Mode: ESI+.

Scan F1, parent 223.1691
[149.0233,100],
[223.1691,58] (C14H23O2+ precursor),
[205.1586,37] (C14H21O+),
[95.0855,23] (C7H11+),
[109.1012,18] (C8H13+),
[177.0546,17],
[121.1011,17] (C9H13+),
[107.0855,17] (C8H11+),
[187.1481,17] (C14H19+),
[177.1637,16] (C13H21+),
[85.0649,14] (C5H9O+),
[81.0700,13] (C6H9+),
[147.1167,13] (C11H15+),
[145.1010,13] (C11H13+),
[93.0698,10] (C7H9+),
[105.0698,8] (C8H9+),
[149.0960,8] (C10H13O+),
[165.1273,7] (C11H17O+),
[135.0801,7] (C9H11O+),
[135.1168,7] (C10H15+),
[163.1117,7] (C11H15O+),
[123.0803,7] (C8H11O+),
[163.1482,6] (C12H19+),
[137.0960,6] (C9H13O+),
[131.0857,6],
[161.1324,6] (C12H17+),
[119.0856,5] (C9H11+),
[137.1323,5] (C10H17+)
Call: The ion is C14H23O2+. Estimated probability 1.00. Retention time: 562 s.

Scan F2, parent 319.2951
[242.2114,100] (C14H28NO2+),
[210.1851,16],
[255.2429,8] (C15H31N2O+),
[95.0855,4] (C7H11+),
[187.0092,4],
[175.1481,4],
[225.1848,3],
[113.0597,3],
[109.1012,3],
[100.0756,3],
[81.0700,2]
Call: Ion formula probably C17H39N2O3+. Another ion of the same compound would help confirm this. Estimated probability 0.80. Retention time: 565 s.

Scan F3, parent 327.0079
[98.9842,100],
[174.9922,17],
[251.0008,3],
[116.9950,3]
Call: Ion formula probably C9H19Cl3O4P+. Estimated probability 0.88. Retention time: 567 s.
Structure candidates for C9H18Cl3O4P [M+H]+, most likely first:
30% Tris(1-chloro-2-propyl)phosphate, CC(CCl)OP(=O)(OC(C)CCl)OC(C)CCl
4% Tris(2-chloropropyl) phosphate, CC(Cl)COP(=O)(OCC(C)Cl)OCC(C)Cl
66% none of these

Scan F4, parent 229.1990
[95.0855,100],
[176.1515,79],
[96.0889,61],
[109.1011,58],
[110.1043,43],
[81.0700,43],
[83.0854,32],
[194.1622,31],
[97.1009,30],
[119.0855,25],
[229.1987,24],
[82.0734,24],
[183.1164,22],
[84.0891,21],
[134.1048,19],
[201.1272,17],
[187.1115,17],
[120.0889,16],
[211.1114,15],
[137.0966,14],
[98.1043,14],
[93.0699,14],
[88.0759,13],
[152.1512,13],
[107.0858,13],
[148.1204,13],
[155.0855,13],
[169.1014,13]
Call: The ion is C13H26NO2+. What was isolated is the M+1 isotope of that ion. Retention time: 568 s.

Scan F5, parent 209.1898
[209.1899,100] (C14H25O+ precursor),
[153.1273,63] (C10H17O+),
[84.9598,36],
[125.0960,35] (C8H13O+),
[95.0855,34] (C7H11+),
[135.1168,31] (C10H15+),
[107.0855,19] (C8H11+),
[83.0856,17] (C6H11+),
[109.1011,15] (C8H13+),
[85.1013,14] (C6H13+),
[121.1011,14] (C9H13+),
[167.1429,11] (C11H19O+),
[111.0804,10] (C7H11O+),
[143.9967,9],
[102.9702,8],
[191.1795,7] (C14H23+),
[93.0700,7] (C7H9+),
[163.0277,7],
[81.0701,6] (C6H9+),
[97.0648,6] (C6H9O+),
[145.0002,6],
[149.1325,6] (C11H17+),
[139.1118,5] (C9H15O+),
[85.9631,5],
[123.1168,5] (C9H15+),
[120.9808,5],
[85.0649,4] (C5H9O+),
[151.1480,4] (C11H19+)
Call: The ion is C14H25O+. Estimated probability 1.00. Retention time: 569 s.
Structure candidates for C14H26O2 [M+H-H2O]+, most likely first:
30% 2,4,7,9-Tetramethyl-5-decyne-4,7-diol, CC(C)CC(C)(O)C#CC(C)(O)CC(C)C
70% none of these

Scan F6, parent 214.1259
[102.0008,100] (C3H4NOS+),
[214.1260,46] (C11H20NOS+ precursor),
[141.0005,14],
[186.1850,11],
[95.0855,10] (C7H11+),
[95.0492,8] (C6H7O+),
[158.0269,8],
[173.1729,5],
[81.0699,4],
[161.1323,3],
[133.1014,2],
[136.1199,2],
[100.0750,2]
Call: Likely Octhilinone, CCCCCCCCn1sccc1=O (C11H19NOS, [M+H]+). Estimated probability 0.86. Retention time: 570 s.
Structure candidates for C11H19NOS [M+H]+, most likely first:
86% Octhilinone, CCCCCCCCn1sccc1=O
14% none of these

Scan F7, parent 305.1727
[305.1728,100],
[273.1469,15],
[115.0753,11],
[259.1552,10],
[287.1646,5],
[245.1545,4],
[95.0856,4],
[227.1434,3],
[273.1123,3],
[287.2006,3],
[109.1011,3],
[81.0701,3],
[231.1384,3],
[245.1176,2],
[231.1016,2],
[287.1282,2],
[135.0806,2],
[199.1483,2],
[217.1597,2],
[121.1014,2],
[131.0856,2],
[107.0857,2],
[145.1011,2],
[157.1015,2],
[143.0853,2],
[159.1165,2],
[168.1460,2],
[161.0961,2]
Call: Neutral losses: CH4O to 273.1469. Low-mass fragments fit 159.1165 C12H15+, 145.1011 C11H13+, 143.0853 C11H11+, 135.0806 C9H11O+, 121.1014 C9H13+, 115.0753 C6H11O2+, 109.1011 C8H13+, 107.0857 C8H11+, 95.0856 C7H11+, 81.0701 C6H9+. Retention time: 570 s.

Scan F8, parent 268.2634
[268.2634,100] (C17H34NO+ precursor),
[100.0757,20] (C5H10NO+),
[86.0603,6] (C4H8NO+),
[95.0856,4] (C7H11+),
[236.1369,4],
[190.1314,4],
[83.0858,3] (C6H11+),
[81.0698,3] (C6H9+),
[123.0799,3] (C8H11O+),
[105.0702,3] (C8H9+),
[159.1164,3],
[264.1282,3],
[90.9769,3],
[191.1802,2] (C14H23+)
Call: Likely formula C17H33NO ([M+H]+, ion C17H34NO+). Estimated probability 0.81. Retention time: 574 s.

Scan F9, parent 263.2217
[89.0597,100],
[203.1433,29],
[189.0910,26],
[151.0968,24] (C6H15O4+),
[222.1208,20],
[231.1380,20],
[133.0859,18],
[119.0853,12] (C9H11+),
[189.1275,10],
[245.1540,10],
[161.0963,9],
[175.1483,9] (C13H19+),
[203.1072,9],
[175.1118,8],
[147.1168,7] (C11H15+),
[157.1012,7],
[245.1169,7],
[171.1168,7],
[107.0705,7] (C4H11O3+),
[159.1168,6],
[133.1014,6] (C10H13+),
[121.1016,6] (C9H13+),
[145.1016,5],
[217.1225,5],
[105.0698,5] (C8H9+),
[107.0853,5] (C8H11+),
[95.0855,5] (C7H11+),
[161.1327,5] (C12H17+)
Call: [M+H]+ of C14H30O4; a weak lead is 2-[2-(2-octoxyethoxy)ethoxy]ethanol, CCCCCCCCOCCOCCOCCO or something close to it. Estimated probability 0.50. Retention time: 575 s.
Structure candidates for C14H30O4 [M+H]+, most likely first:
20% 2-[2-(2-octoxyethoxy)ethoxy]ethanol, CCCCCCCCOCCOCCOCCO
80% none of these

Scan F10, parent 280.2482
[89.0597,100],
[151.0966,88] (C6H15O4+),
[220.0603,78],
[263.2211,46] (C14H31O4+),
[219.0569,45],
[133.0857,33],
[189.0911,32],
[204.1475,18],
[107.0704,16] (C4H11O3+),
[203.1426,16],
[263.1272,13],
[262.1844,11],
[119.0851,11] (C9H11+),
[174.1360,10],
[95.0856,10] (C7H11+),
[248.1334,9],
[160.1194,9]
Call: Ion formula probably C14H34NO4+. Another ion of the same compound would help confirm this. Estimated probability 0.88. Retention time: 576 s.

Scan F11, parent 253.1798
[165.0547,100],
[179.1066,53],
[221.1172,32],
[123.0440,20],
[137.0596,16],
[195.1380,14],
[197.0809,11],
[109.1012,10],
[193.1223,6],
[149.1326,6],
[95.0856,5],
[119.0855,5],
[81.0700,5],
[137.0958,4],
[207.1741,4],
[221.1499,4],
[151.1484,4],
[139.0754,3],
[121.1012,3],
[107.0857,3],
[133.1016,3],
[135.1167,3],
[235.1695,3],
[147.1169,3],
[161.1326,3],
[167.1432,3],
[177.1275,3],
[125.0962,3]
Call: Likely formula C15H24O3 ([M+H]+, ion C15H25O3+). Some main peaks are unassigned, so the spectrum may be mixed. Retention time: 577 s.

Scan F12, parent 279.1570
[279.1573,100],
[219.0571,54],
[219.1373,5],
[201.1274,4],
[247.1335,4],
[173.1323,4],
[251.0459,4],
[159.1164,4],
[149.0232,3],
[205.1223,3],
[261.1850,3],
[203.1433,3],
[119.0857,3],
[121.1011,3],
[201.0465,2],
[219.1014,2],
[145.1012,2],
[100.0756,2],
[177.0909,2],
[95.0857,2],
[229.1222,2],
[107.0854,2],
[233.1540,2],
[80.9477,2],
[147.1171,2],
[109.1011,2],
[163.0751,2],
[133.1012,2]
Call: Ion formula probably C14H24NaO4+. Retention time: 577 s.

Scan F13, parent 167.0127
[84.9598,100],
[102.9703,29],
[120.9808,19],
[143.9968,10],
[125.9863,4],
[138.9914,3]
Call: Likely inorganic or metal-containing ion. Estimated probability 0.80. Retention time: 578 s.

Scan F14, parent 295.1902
[221.1171,100] (C13H17O3+),
[85.0285,79] (C4H5O2+),
[101.0234,38] (C4H5O3+),
[175.1119,36] (C12H15O+),
[193.1223,34] (C12H17O2+),
[239.1272,27] (C13H19O4+),
[295.1912,24] (C17H27O4+ precursor),
[139.1117,22] (C9H15O+),
[133.1010,19] (C10H13+),
[203.1069,16],
[83.0856,15] (C6H11+),
[161.0958,12] (C11H13O+),
[121.1011,12] (C9H13+),
[137.0602,10] (C8H9O2+),
[119.0855,10] (C9H11+),
[165.0543,9] (C9H9O3+),
[95.0855,9] (C7H11+),
[179.1068,9] (C11H15O2+),
[277.1804,9] (C17H25O3+),
[147.1170,8] (C11H15+),
[107.0856,8] (C8H11+),
[137.0962,7] (C9H13O+),
[219.0573,7],
[109.1012,7] (C8H13+),
[90.9767,6],
[93.0699,6] (C7H9+),
[245.1531,6] (C16H21O2+),
[249.1854,6] (C16H25O2+)
Call: Likely formula C17H26O4 ([M+H]+, ion C17H27O4+). Estimated probability 0.85. Retention time: 578 s.

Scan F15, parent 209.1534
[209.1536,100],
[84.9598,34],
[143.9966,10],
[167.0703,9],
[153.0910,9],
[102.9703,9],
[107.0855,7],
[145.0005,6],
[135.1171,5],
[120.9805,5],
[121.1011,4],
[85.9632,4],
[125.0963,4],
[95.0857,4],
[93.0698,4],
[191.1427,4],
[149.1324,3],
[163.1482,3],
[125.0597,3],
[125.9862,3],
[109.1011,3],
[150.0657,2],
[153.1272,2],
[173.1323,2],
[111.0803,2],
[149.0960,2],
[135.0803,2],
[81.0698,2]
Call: The ion is C13H21O2+. This scan alone may not settle the call. Retention time: 578 s.

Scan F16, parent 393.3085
[393.3088,100] (C21H42N2NaO3+ precursor),
[335.3033,54] (C19H40N2NaO+),
[290.2453,43] (C17H33NNaO+),
[126.0526,42] (C4H9NNaO2+),
[268.2635,24] (C17H34NO+)
Call: [M+Na]+ of C21H42N2O3; probably Myristamidopropyl betaine, CCCCCCCCCCCCCC(=O)NCCC[N+](C)(C)CC(=O)[O-] or a near isomer. Estimated probability 0.74. Retention time: 579 s.
Structure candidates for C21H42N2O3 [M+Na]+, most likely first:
74% Myristamidopropyl betaine, CCCCCCCCCCCCCC(=O)NCCC[N+](C)(C)CC(=O)[O-]
26% none of these

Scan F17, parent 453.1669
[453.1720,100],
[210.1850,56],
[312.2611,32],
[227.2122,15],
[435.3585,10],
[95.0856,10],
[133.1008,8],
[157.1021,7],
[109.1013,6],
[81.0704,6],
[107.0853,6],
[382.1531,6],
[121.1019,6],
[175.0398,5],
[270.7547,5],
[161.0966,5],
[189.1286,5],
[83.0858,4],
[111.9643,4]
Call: Low-mass fragments fit 133.1008 C10H13+, 109.1013 C8H13+, 107.0853 C8H11+, 95.0856 C7H11+, 83.0858 C6H11+. Retention time: 583 s.

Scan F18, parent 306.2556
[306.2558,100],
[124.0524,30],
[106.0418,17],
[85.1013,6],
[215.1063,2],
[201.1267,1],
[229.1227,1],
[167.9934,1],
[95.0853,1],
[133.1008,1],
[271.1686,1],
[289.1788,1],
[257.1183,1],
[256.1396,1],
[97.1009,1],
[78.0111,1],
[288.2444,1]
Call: Low-mass fragments fit 85.1013 C6H13+. Ranked ion formulas (unconfirmed): C17H37ClNO+ (62% of fragment height). Retention time: 587 s.

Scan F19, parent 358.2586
[149.0961,100] (C10H13O+),
[121.0648,28] (C8H9O+),
[207.1380,11],
[147.0803,4],
[189.1274,3],
[99.0441,3],
[341.2319,2],
[109.0649,2],
[107.0492,2]
Call: The ion is C19H36NO5+. This scan alone may not settle the call. Estimated probability 0.97. Retention time: 588 s.

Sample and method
Source given for the study: environmental samples
MS platform: Q Exactive
Study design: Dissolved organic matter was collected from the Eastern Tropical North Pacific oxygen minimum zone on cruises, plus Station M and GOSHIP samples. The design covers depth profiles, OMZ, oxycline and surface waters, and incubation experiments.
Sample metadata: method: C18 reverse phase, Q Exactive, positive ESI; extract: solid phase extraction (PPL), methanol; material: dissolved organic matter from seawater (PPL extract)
Data set: Lab ETNP 2017 and 2018
Tags: DOM, marine metabolomes
